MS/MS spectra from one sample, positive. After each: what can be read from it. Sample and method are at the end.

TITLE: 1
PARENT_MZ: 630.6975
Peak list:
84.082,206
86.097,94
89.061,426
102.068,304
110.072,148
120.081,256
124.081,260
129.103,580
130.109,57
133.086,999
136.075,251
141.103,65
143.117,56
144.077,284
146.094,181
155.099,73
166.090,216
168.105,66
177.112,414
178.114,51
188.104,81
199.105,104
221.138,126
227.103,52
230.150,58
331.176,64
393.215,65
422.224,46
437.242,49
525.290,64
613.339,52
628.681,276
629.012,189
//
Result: Small ions: 141.103 C7H13N2O+, 120.081 C8H10N+. Possible markers: 120.081 (phenylalanine immonium). Elutes at 4.4 min.

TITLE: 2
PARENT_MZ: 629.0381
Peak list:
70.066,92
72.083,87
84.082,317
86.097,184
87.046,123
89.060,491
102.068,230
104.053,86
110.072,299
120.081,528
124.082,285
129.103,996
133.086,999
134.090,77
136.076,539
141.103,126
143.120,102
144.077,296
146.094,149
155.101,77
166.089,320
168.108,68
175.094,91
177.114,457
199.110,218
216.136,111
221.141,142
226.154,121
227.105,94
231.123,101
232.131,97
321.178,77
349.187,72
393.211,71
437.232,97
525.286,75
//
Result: Small ions: 141.103 C7H13N2O+, 136.076 C8H10NO+, 120.081 C8H10N+, 110.072 C5H8N3+, 89.060 C4H9O2+. Possible markers: 136.076 (tyrosine immonium), 120.081 (phenylalanine immonium), 110.072 (histidine immonium). Elutes at 4.4 min.

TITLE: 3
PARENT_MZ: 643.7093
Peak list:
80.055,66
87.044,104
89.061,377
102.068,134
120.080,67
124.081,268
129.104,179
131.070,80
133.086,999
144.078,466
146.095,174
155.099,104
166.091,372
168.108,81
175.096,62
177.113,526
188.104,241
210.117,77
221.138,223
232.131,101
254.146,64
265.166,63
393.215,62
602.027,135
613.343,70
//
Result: Small ions: 131.070 C6H11O3+, 87.044 C4H7O2+. Elutes at 4.4 min.

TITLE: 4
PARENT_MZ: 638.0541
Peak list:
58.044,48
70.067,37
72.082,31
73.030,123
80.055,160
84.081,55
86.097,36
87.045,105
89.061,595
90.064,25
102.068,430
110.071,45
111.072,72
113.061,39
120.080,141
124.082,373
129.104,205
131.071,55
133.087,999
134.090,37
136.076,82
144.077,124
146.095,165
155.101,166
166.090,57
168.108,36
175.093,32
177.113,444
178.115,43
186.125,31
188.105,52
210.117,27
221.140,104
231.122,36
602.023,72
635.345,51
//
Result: Small ions: 136.076 C8H10NO+, 131.071 C6H11O3+, 87.045 C4H7O2+, 84.081 C5H10N+. Elutes at 4.4 min.

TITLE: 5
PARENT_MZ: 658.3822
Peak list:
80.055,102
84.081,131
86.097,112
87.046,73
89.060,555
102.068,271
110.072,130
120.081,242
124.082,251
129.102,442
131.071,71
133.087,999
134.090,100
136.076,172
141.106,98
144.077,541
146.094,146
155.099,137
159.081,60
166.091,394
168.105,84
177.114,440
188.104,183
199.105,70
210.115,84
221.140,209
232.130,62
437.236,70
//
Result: Tentative composition C33H56NO12+. The call may need more than this one scan. Estimated probability 0.58. Elutes at 4.4 min.
Fragment ions: m/z 89.060 C4H9O2+; m/z 131.071 C6H11O3+; m/z 159.081 C11H11O+

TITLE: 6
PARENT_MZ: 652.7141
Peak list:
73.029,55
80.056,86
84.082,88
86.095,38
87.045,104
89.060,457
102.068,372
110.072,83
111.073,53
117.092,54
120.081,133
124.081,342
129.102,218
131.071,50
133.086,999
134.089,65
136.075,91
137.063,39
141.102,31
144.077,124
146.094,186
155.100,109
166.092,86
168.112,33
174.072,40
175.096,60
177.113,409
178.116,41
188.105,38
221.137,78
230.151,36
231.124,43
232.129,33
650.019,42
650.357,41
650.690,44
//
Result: Small ions: 131.071 C6H11O3+, 120.081 C8H10N+, 89.060 C4H9O2+, 73.029 C3H5O2+. Possible markers: 89.060 (polyethylene glycol unit). Elutes at 4.4 min.

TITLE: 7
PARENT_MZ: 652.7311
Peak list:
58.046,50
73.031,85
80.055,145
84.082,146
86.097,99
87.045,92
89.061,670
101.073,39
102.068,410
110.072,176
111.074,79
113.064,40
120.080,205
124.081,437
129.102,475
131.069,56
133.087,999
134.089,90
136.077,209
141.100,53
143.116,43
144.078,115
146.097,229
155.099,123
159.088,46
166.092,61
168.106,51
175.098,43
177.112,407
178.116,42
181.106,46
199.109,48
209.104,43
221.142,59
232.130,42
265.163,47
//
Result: Small ions: 146.097 C10H12N+, 110.072 C5H8N3+, 86.097 C5H12N+. Possible markers: 110.072 (histidine immonium). Elutes at 4.4 min.

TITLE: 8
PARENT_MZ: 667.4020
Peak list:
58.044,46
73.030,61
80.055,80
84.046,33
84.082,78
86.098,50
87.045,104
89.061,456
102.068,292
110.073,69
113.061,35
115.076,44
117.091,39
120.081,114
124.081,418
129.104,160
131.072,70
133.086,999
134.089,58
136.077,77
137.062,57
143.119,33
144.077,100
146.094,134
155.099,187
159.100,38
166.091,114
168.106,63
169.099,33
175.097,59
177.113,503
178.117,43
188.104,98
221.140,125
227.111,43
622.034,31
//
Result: Small ions: 120.081 C8H10N+. Elutes at 4.4 min.

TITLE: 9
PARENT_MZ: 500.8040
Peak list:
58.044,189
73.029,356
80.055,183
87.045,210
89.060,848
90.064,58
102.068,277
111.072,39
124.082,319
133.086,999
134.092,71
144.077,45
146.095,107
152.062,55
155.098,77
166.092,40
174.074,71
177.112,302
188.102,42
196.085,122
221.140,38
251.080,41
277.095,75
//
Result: Small ions: 89.060 C4H9O2+, 87.045 C4H7O2+, 73.029 C3H5O2+. Possible markers: 89.060 (polyethylene glycol unit). Elutes at 4.4 min.

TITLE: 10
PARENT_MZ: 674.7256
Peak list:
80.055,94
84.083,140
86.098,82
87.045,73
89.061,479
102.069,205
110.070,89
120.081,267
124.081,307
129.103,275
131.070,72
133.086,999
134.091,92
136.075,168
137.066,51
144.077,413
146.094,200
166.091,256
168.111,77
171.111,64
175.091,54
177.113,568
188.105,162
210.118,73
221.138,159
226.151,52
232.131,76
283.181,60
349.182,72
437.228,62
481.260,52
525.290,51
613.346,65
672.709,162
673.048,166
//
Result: Small ions: 120.081 C8H10N+. Possible markers: 120.081 (phenylalanine immonium). Elutes at 4.4 min.

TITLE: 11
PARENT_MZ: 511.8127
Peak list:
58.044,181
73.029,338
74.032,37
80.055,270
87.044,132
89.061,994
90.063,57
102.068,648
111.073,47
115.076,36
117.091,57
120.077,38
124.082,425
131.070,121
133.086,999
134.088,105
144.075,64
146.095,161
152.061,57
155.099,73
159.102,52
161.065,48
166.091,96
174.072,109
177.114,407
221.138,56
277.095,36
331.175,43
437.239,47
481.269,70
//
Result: Small ions: 117.091 C6H13O2+. Elutes at 4.4 min.

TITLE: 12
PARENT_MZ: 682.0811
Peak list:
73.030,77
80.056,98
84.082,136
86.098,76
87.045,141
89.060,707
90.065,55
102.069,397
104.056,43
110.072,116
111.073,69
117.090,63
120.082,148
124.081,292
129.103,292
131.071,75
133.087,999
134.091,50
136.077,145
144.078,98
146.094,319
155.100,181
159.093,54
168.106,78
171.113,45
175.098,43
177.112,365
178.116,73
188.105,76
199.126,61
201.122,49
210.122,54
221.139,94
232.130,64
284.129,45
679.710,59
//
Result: Small ions: 89.060 C4H9O2+, 87.045 C4H7O2+. Possible markers: 89.060 (polyethylene glycol unit). Elutes at 4.4 min.

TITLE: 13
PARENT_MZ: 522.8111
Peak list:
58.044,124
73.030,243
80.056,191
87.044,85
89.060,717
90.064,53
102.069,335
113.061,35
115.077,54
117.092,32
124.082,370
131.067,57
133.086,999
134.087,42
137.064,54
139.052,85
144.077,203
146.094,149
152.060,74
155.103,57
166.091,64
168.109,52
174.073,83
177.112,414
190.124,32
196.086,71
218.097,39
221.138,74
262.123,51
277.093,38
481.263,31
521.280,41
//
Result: Small ions: 89.060 C4H9O2+, 87.044 C4H7O2+. Possible markers: 89.060 (polyethylene glycol unit). Elutes at 4.5 min.

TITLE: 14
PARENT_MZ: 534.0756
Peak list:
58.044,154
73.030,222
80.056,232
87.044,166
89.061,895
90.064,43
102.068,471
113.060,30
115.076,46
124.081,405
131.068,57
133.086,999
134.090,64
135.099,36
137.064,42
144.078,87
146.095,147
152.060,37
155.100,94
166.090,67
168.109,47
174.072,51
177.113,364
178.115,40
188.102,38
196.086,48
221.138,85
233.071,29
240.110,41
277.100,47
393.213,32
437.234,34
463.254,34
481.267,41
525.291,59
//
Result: Small ions: 87.044 C4H7O2+. Elutes at 4.5 min.

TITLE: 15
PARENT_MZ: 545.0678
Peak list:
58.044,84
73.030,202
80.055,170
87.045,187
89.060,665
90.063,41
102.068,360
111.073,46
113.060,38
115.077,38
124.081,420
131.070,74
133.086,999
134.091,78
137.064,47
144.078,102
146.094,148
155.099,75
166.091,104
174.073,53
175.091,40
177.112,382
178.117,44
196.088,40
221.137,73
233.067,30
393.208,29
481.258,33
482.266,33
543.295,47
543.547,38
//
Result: Small ions: 89.060 C4H9O2+, 87.045 C4H7O2+. Possible markers: 89.060 (polyethylene glycol unit). Elutes at 4.5 min.

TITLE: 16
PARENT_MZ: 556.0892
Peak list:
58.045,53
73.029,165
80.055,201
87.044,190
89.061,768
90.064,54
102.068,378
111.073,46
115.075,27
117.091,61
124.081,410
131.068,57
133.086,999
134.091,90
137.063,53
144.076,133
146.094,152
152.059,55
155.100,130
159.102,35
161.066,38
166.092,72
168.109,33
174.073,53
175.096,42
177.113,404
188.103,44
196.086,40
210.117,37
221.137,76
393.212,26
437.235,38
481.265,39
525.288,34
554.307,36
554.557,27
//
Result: Small ions: 117.091 C6H13O2+, 87.044 C4H7O2+. Elutes at 4.5 min.

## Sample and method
Sample origin: Homo sapiens
Acquired on: impact
Material: intestinal biopsy
Clinical group: inflammatory bowel disease
Accession: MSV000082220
